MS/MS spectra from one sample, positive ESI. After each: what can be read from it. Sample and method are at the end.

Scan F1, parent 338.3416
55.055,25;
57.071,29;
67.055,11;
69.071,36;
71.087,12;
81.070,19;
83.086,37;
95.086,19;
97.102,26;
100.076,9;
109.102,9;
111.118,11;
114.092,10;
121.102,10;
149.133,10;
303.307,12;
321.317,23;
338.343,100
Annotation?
Mass differences fit NH3 to 321.317, H2O + NH3 to 303.307. Ion C22H44NO+, likely [M+H]+ of C22H43NO; structure open. Class: Fatty Acyls. Elutes at 267 s.

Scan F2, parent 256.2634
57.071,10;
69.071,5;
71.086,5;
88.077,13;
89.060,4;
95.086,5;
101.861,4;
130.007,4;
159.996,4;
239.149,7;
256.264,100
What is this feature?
[M+H]+ of C16H33NO; a weak lead is Palmitamide, CCCCCCCCCCCCCCCC(N)=O or something close to it. Class: Fatty Acyls. Elutes at 256 s.
Chance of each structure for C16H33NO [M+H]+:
- Palmitamide, CCCCCCCCCCCCCCCC(N)=O: 55%
- other: 45%

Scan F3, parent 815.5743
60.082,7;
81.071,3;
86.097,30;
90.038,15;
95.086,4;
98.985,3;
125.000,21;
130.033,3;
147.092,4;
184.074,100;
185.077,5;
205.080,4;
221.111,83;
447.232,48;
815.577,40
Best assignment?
Small ions: 86.097 C5H12N+, 60.082 C3H10N+. Elutes at 248 s.

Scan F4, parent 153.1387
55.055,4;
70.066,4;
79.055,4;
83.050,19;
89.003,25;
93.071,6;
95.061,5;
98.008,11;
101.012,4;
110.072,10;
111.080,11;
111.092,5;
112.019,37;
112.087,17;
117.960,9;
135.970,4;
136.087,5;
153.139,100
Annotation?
Mass differences fit C3H6 to 111.092. Ion formula probably C9H17N2+. This ion alone may not settle the call. Much of the strong signal is not assigned to this ion. Elutes at 256 s.

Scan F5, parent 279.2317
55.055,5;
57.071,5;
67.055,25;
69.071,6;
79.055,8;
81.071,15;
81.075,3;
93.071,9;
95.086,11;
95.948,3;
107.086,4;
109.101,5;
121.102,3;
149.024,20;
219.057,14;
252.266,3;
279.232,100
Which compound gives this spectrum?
A weak lead: FA 18:2;O, C18H32O3, [M+H-H2O]+. Elutes at 261 s.

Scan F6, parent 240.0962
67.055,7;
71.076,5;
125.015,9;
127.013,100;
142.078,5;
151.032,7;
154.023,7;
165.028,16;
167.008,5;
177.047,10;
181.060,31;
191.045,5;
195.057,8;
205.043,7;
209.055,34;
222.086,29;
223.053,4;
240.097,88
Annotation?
Mass differences fit H2O to 222.086, CH5N to 209.055. Ion formula probably C13H17ClNO+. What was isolated is the M+2 isotope of that ion. Elutes at 269 s.

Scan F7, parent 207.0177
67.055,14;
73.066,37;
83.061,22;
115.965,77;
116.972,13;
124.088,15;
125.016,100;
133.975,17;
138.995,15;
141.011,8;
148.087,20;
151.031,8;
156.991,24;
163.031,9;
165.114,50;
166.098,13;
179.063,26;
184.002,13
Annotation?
Small ions: 83.061 C4H7N2+. Elutes at 246 s.

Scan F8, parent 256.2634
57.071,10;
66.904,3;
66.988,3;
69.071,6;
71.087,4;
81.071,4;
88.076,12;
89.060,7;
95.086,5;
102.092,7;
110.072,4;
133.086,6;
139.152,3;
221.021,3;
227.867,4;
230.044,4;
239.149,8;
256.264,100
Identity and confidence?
Ion C16H34NO+, likely [M+H]+ of C16H33NO; structure open. Elutes at 280 s.
Chance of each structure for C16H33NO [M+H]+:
- Palmitamide, CCCCCCCCCCCCCCCC(N)=O: 14%
- other: 86%

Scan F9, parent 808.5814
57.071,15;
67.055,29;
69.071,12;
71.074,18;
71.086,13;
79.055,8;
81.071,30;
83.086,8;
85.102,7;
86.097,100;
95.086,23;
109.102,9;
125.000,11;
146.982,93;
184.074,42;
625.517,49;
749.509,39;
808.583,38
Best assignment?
Ion C44H84NNaO8P+, likely [M+Na]+ of C44H84NO8P; structure open. Elutes at 251 s.

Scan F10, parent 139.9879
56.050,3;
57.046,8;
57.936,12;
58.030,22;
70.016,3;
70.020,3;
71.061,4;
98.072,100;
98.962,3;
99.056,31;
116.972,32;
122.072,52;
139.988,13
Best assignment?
Not annotated. Elutes at 245 s.

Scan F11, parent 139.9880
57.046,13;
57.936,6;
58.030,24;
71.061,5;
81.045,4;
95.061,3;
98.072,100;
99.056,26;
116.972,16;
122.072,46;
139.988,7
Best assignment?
Unknown. Elutes at 268 s.

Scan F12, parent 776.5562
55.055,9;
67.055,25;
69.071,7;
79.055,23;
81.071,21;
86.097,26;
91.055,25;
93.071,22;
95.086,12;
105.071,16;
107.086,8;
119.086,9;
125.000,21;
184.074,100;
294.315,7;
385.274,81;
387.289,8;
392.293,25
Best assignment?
Ion formula probably C45H79NO7P+. Class: Glycerophospholipids. Elutes at 263 s.

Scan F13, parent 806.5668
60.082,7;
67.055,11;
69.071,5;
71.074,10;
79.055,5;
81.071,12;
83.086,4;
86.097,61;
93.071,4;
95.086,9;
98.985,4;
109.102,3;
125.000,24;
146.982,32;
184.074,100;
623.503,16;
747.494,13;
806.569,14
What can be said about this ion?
Likely the lipid PC 38:6 (C46H80NO8P, [M+H]+). Elutes at 238 s.

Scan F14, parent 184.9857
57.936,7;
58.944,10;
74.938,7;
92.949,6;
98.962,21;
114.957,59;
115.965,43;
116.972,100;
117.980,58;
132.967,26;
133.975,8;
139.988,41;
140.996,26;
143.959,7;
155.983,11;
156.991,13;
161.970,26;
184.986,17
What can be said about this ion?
Likely inorganic or metal-containing ion. Elutes at 245 s.

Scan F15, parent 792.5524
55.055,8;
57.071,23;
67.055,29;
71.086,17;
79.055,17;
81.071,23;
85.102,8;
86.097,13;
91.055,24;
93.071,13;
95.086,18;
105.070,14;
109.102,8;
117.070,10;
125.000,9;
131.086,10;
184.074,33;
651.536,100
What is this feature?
Mass differences fit C2H8NO4P to 651.536. Ion formula probably C45H79NO8P+. Class: Glycerophospholipids. Elutes at 257 s.

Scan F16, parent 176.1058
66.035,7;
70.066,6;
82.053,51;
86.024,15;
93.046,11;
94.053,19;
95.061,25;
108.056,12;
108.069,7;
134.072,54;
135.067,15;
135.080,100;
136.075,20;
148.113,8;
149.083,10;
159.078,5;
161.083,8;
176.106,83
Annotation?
Small ions: 149.083 C7H9N4+, 148.113 C10H14N+, 135.067 C6H7N4+, 134.072 C7H8N3+, 108.056 C5H6N3+. Elutes at 255 s.

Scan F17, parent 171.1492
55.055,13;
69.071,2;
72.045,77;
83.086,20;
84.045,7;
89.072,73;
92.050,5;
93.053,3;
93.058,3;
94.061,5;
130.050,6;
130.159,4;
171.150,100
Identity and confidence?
Ion C9H19N2O+, likely [M+H]+ of C9H18N2O; structure open. Elutes at 260 s.
Chance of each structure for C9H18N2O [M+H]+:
- 3-Cyclohexyl-1,1-dimethylurea, CN(C)C(=O)NC1CCCCC1: 27%
- other: 73%

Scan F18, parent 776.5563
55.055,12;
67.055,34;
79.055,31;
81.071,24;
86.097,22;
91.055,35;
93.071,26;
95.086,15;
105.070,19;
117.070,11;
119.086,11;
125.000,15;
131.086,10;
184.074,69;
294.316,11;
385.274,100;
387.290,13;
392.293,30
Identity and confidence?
Ion formula probably C45H79NO7P+. Class: Glycerophospholipids. Elutes at 241 s.

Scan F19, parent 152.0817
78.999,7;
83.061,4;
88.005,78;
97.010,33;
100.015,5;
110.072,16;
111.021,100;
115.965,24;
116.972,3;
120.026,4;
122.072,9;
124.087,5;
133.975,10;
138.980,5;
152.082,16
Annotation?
Mass differences fit C2H2O to 110.072. Ion formula probably C7H10N3O+. The call may need more than this one scan. Much of the strong signal is not assigned to this ion. Elutes at 242 s.

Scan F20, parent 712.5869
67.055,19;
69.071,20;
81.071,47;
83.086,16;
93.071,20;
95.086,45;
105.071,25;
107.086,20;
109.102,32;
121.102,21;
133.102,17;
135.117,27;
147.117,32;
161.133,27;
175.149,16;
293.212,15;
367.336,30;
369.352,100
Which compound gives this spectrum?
Ion formula probably C45H78NO5+. Elutes at 272 s.

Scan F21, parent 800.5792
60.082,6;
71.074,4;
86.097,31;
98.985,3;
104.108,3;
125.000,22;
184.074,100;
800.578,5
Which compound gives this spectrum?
Ion formula probably C44H83NO9P+. Class: Glycerophospholipids. Elutes at 241 s.

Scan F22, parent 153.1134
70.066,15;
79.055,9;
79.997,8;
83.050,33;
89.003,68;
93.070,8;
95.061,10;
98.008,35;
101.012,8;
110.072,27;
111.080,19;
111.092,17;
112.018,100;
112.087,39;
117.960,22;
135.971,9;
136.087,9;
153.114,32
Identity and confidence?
Ion formula probably C7H13N4+. Elutes at 241 s.

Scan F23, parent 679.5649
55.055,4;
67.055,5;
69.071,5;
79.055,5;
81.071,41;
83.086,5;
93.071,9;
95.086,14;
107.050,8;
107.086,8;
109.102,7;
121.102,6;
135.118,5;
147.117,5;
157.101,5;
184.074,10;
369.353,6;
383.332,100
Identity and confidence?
Ion formula probably C45H75O4+. This ion alone may not settle the call. Elutes at 280 s.

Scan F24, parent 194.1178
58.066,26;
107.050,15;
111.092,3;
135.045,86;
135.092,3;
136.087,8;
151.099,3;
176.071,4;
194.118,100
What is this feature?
Mass differences fit C3H9N to 135.045. Ion C11H16NO2+, likely [M]+ of C11H16NO2; structure open. Elutes at 269 s.
Chance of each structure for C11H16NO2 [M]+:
- (4-carboxyphenyl)methyl-trimethylazanium, C[N+](C)(C)Cc1ccc(C(=O)O)cc1: 57%
- (3-carboxyphenyl)methyl-trimethylazanium, C[N+](C)(C)Cc1cccc(C(=O)O)c1: 6%
- other: 37%

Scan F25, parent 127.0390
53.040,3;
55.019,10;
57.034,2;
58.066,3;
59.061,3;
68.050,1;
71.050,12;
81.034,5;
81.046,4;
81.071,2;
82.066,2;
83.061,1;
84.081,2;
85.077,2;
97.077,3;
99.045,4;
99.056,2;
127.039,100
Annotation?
Mass differences fit CO to 99.045, CH2O2 to 81.034, C2H2O3 to 53.040. Small ions: 99.045 C5H7O2+, 81.046 C4H5N2+, 81.034 C5H5O+, 71.050 C4H7O+, 55.019 C3H3O+. Elutes at 263 s.

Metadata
Species: Mus musculus
Instrument: Q Exactive Plus
Sample: method: C8 reverse phase, positive polarity, ddMS2, Q Exactive Plus; extract: methanol-water then dichloromethane-methanol; material: plasma; health: healthy; latitude and longitude as deposited: 35.19 N, 97.44 W; treatment: uninfected control
Title: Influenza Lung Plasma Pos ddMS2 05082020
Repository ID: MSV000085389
